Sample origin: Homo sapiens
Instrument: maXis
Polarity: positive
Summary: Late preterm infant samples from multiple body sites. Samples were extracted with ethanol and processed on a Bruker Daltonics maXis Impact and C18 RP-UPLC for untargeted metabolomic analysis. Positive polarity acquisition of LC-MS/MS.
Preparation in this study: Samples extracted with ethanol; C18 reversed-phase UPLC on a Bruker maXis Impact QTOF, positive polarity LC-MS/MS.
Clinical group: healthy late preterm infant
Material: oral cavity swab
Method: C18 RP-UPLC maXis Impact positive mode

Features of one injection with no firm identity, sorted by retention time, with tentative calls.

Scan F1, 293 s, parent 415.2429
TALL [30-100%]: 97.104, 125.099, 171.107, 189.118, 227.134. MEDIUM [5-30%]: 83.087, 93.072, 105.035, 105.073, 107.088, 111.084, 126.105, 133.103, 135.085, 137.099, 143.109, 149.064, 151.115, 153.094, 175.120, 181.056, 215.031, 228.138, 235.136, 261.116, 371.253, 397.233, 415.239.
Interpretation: Tentative composition C23H36NaO5+. This ion alone may not settle the call. Much of the strong signal is not assigned to this ion.

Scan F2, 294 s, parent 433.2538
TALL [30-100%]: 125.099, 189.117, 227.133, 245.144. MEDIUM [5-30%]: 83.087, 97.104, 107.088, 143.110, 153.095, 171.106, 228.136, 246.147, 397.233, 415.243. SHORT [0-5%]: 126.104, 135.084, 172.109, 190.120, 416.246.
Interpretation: Mass differences fit H2O to 415.243, 2 H2O to 397.233. Low-mass fragments fit 83.087 C6H11+.

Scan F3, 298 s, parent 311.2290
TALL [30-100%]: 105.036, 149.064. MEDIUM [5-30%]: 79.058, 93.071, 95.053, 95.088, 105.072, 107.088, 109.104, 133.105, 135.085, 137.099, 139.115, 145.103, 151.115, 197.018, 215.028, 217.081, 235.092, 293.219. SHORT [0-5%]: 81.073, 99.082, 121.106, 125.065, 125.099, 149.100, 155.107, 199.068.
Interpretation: Mass differences fit H2O to 293.219. Low-mass fragments fit 93.071 C7H9+.

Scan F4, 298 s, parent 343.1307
TALL [30-100%]: 105.036 [C4H9OS+], 156.085 [C8H14NS+], 163.080 [C7H15O2S+]. MEDIUM [5-30%]: 106.039, 123.082 [C8H11O+], 124.090, 139.117, 141.061, 154.069 [C8H12NS+], 155.076, 157.091, 164.083, 172.081 [C8H14NOS+], 188.075 [C8H14NO2S+], 204.048 [C11H10NOS+], 235.092 [C12H15N2OS+], 277.151 [C13H22N2NaO3+ (H2O2S lost)], 293.219, 343.130 [precursor]. SHORT [0-5%]: 95.089, 107.088, 109.068, 125.100, 153.095, 158.095, 186.039, 215.028, 229.083.
Interpretation: Tentative composition C13H24N2NaO5S+. The call may need more than this one scan. Estimated probability 0.57.

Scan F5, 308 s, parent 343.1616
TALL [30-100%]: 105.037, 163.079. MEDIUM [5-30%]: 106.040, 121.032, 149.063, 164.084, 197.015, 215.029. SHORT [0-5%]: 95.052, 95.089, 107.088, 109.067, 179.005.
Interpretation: Tentative composition C20H24ClN2O+. A better scan would help confirm this. Much of the strong signal is not assigned to this ion.

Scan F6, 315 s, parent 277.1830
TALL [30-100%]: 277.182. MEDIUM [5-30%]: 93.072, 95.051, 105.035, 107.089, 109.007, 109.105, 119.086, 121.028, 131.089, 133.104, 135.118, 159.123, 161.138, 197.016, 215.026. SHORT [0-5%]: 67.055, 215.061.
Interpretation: Ion formula C17H25O3+; adduct and structure open. A better scan would help confirm this.

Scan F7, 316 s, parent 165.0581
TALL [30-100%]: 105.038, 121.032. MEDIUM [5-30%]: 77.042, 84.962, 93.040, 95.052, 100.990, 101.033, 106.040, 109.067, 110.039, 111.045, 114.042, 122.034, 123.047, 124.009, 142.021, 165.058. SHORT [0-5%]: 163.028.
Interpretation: Mass differences fit C2H2O to 123.047, C2H4O2 to 105.038. Low-mass fragments fit 109.067 C7H9O+. Tentative formulas, best first: C6H13O3S+, score 0.31.

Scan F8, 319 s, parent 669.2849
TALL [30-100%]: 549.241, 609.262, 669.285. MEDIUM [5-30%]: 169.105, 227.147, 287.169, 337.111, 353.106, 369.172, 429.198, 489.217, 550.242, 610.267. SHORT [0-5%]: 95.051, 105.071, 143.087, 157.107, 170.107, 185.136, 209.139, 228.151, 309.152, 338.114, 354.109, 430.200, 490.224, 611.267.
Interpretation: Mass differences fit C2H4O2 to 609.262, C6H12O6 to 489.217. Low-mass fragments fit 95.051 C6H7O+.

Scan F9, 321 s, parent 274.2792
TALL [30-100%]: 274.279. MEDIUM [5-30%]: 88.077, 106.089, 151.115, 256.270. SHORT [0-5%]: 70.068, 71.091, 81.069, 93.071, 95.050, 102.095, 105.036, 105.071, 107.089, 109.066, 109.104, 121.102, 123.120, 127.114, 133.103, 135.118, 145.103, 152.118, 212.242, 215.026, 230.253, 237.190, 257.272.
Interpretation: Mass differences fit H2O to 256.270.

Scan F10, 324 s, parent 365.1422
TALL [30-100%]: 365.144 [precursor]. MEDIUM [5-30%]: 97.069, 105.035, 105.074 [C5H13S+], 123.083, 133.102 [C10H13+], 143.088 [C8H15S+], 145.101, 149.065 [C6H13O2S+], 179.003 [C5H7O5S+], 191.111 [C9H19O2S+], 197.015, 215.029, 267.064 [C11H16NaO4S+ (C6H10O lost)], 363.223.
Interpretation: Tentative composition C17H26NaO5S+. This ion alone may not settle the call. Estimated probability 0.55.

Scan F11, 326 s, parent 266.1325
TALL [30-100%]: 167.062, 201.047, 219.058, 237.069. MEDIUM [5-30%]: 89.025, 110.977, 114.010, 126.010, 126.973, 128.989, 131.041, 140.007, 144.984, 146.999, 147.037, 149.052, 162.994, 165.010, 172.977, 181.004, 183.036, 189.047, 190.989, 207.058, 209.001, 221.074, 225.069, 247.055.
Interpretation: Mass differences fit C2H7N to 221.074, C3H9N to 207.058.

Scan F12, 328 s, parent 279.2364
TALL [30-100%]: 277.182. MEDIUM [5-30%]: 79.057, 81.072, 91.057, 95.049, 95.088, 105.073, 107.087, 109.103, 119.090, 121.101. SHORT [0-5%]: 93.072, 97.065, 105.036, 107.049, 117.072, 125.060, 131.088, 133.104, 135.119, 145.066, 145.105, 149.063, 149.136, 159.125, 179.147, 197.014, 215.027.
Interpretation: Low-mass fragments fit 109.103 C8H13+, 107.087 C8H11+.

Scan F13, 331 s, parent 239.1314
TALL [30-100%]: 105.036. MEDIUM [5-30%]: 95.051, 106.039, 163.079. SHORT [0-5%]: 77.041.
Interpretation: Tentative formulas, best first: C10H23O4S+, score 0.21.

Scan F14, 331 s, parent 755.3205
TALL [30-100%]: 695.298, 755.321. MEDIUM [5-30%]: 253.163 [C11H25O6+], 313.184, 575.254, 635.276, 636.279, 696.302. SHORT [0-5%]: 95.051, 195.119 [C15H15+], 254.167, 271.177, 279.095, 314.188, 395.188, 455.209, 515.234, 576.259, 637.283, 697.305.
Interpretation: Tentative composition C34H52NaO17+. Estimated probability 0.67.

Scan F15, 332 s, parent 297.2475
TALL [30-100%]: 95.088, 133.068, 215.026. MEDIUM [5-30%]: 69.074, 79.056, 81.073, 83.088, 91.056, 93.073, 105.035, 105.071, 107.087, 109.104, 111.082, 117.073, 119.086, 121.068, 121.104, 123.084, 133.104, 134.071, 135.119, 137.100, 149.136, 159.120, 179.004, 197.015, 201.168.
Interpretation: Low-mass fragments fit 79.056 C6H7+.

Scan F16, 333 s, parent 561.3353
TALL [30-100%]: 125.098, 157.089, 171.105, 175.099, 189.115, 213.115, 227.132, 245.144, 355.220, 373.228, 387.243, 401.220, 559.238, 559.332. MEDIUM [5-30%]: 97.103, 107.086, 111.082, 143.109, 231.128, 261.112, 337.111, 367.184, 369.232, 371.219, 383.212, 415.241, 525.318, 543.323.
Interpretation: Mass differences fit H2O to 543.323, 2 H2O to 525.318. Low-mass fragments fit 107.086 C8H11+, 97.103 C7H13+. Tentative formulas, best first: C34H45N2O5+, score 0.10.

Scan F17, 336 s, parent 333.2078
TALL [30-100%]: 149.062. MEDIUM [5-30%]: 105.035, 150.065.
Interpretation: Tentative composition C20H29O4+. A better scan would help confirm this. Much of the strong signal is not assigned to this ion.

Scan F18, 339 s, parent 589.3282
TALL [30-100%]: 125.097 [C8H13O+], 189.115, 213.115 [C11H17O4+], 227.131, 383.211 [C20H31O7+], 401.222 [C20H33O8+]. MEDIUM [5-30%]: 83.087 [C6H11+], 97.102 [C7H13+], 111.083, 139.076 [C8H11O2+], 153.094, 157.089, 171.103 [C9H15O3+], 175.100, 214.117, 228.134, 245.144, 261.112 [C15H17O4+], 337.106, 365.201, 384.216, 397.227 [C21H33O7+], 402.225, 415.237 [C21H35O8+], 535.298, 553.309, 571.317 [C29H47O11+ (H2O lost)], 572.321.
Interpretation: Tentative composition C29H49O12+. This ion alone may not settle the call. Estimated probability 0.81.

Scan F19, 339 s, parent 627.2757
TALL [30-100%]: 227.132, 439.171 [C20H32KO8+], 457.180 [C20H34KO9+], 624.040, 627.276 [precursor]. MEDIUM [5-30%]: 125.096 [C8H13O+], 133.088 [C6H13O3+], 149.064, 189.115, 213.116, 228.134, 245.075 [C16H14K+], 249.075, 263.084, 313.098, 317.207, 337.111, 401.151, 407.060 [C13H20KO12+], 409.063, 440.173, 453.186 [C21H34KO8+], 458.184, 471.195 [C21H36KO9+], 567.249, 575.288, 625.254, 625.326.
Interpretation: Tentative composition C29H48KO12+. This ion alone may not settle the call. Estimated probability 0.68.
